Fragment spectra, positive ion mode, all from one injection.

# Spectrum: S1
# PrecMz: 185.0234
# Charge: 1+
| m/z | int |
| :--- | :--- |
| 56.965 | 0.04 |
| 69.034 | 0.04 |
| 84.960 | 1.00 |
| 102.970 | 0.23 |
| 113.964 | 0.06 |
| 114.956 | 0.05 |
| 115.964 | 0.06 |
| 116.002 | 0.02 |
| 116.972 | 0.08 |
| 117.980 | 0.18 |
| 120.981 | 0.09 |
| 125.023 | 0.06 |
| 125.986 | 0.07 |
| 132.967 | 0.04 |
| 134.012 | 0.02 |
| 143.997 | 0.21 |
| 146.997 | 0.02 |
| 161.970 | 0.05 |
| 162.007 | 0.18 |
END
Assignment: Likely calcium adduct ion: CaC5H9N2O3+. tR 133 s.

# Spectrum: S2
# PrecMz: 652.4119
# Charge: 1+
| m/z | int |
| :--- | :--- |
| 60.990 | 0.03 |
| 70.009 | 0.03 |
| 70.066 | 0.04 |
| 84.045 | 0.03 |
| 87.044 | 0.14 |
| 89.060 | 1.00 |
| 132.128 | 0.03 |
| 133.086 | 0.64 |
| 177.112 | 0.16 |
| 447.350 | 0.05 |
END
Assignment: [M+NH4]+ of C28H58O15, probably HO-PEG14-OH, OCCOCCOCCOCCOCCOCCOCCOCCOCCOCCOCCOCCOCCOCCO. Class: Organooxygen compounds. tR 133 s.
Structure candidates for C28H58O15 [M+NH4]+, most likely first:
HO-PEG14-OH, OCCOCCOCCOCCOCCOCCOCCOCCOCCOCCOCCOCCOCCOCCO (0.85)
none of these (0.15)

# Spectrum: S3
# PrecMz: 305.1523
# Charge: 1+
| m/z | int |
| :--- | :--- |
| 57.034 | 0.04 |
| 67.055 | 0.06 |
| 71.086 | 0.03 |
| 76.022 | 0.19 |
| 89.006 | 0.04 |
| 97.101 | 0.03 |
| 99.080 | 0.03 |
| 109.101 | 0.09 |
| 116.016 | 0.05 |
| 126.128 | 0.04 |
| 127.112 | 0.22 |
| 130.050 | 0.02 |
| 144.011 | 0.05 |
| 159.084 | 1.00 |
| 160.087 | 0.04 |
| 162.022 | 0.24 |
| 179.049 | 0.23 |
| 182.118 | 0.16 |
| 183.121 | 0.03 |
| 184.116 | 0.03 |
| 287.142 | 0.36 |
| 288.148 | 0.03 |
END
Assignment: Neutral losses: H2O to 287.142. Ion C13H25N2O4S+, likely [M+H]+ of C13H24N2O4S; structure open. tR 135 s.
Structure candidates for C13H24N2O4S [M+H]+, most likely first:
CCCCCC(=O)CCSCC(N)C(=O)NCC(=O)O (in silico) (0.22)
none of these (0.78)

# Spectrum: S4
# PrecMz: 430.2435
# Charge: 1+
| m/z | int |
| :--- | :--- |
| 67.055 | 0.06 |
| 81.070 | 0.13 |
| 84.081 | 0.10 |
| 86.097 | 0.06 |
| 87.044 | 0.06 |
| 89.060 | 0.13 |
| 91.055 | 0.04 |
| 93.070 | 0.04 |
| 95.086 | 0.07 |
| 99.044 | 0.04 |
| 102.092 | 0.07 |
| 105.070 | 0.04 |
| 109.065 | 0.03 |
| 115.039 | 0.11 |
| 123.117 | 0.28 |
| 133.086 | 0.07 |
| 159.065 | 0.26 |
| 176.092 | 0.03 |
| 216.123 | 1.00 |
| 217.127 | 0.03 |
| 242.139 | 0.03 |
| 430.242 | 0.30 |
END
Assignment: [M+H]+ of C21H35NO8, probably COC(=O)CCC(=O)OCCN1C(C)(C)CC(OC(=O)CCC(=O)OC)CC1(C)C. tR 136 s.
Structure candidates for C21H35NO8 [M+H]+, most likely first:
COC(=O)CCC(=O)OCCN1C(C)(C)CC(OC(=O)CCC(=O)OC)CC1(C)C (0.74)
none of these (0.26)

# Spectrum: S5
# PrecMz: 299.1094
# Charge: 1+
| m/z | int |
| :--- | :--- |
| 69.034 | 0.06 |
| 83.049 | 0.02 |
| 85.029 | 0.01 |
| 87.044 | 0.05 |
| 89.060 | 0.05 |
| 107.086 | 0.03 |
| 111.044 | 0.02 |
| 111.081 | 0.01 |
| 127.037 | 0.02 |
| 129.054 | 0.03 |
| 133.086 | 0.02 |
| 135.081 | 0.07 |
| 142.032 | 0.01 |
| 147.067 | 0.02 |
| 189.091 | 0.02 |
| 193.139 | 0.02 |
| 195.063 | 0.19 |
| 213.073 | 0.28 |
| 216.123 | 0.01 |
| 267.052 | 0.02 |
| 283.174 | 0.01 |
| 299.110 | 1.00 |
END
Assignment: [M+Na]+ of C12H20O7; best candidate, uncertain: 3R-[3R-(3R-Hydroxybutyryloxy)-butyryloxy)buteric acid, CC(O)CC(=O)OC(C)CC(=O)OC(C)CC(=O)O. tR 136 s.
Structure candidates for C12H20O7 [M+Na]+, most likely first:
3R-[3R-(3R-Hydroxybutyryloxy)-butyryloxy)buteric acid, CC(O)CC(=O)OC(C)CC(=O)OC(C)CC(=O)O (0.69)
none of these (0.31)

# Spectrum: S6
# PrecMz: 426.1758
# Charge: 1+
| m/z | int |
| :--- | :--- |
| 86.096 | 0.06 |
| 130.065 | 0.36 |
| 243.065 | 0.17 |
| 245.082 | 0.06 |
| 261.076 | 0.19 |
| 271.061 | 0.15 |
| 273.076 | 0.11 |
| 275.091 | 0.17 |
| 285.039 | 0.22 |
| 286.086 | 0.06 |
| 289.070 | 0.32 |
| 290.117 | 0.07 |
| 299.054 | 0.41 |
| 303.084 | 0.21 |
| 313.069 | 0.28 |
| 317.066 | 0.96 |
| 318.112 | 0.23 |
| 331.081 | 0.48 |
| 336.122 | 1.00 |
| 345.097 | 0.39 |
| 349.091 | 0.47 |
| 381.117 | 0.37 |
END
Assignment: Neutral losses: C2H7N to 381.117. Fragments with one fitting formula: 130.065 C9H8N+, 86.096 C5H12N+. No confident formula. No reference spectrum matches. tR 137 s.

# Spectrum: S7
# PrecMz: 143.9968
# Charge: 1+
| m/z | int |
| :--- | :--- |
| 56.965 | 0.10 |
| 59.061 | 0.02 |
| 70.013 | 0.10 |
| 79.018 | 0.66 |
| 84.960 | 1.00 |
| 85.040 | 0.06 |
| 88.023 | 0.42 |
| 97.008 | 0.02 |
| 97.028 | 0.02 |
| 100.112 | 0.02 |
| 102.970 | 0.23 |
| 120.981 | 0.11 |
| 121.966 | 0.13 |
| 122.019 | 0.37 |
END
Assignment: Fragments with one fitting formula: 79.018 C5H3O+. No confident formula. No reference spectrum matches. tR 138 s.

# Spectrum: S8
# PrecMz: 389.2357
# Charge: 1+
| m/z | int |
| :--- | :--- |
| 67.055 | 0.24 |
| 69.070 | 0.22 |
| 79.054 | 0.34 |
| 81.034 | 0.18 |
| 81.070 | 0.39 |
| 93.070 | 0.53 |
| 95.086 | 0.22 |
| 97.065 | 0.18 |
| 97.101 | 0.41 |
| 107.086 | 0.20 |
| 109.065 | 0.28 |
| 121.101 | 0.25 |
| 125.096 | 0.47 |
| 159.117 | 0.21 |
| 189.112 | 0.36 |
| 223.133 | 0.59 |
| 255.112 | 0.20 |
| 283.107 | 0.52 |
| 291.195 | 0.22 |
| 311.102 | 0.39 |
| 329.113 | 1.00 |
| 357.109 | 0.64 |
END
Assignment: Fragments with one fitting formula: 125.096 C8H13O+, 121.101 C9H13+, 109.065 C7H9O+, 97.101 C7H13+, 93.070 C7H9+, 81.070 C6H9+, 79.054 C6H7+, 67.055 C5H7+. No confident formula. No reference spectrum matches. tR 140 s.

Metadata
Source given for the study: environmental samples
Instrument: Q Exactive
Preparation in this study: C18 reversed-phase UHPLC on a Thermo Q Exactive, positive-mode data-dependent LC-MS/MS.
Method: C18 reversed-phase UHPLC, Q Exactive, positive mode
Study: EMP 500 Metabolomics
MassIVE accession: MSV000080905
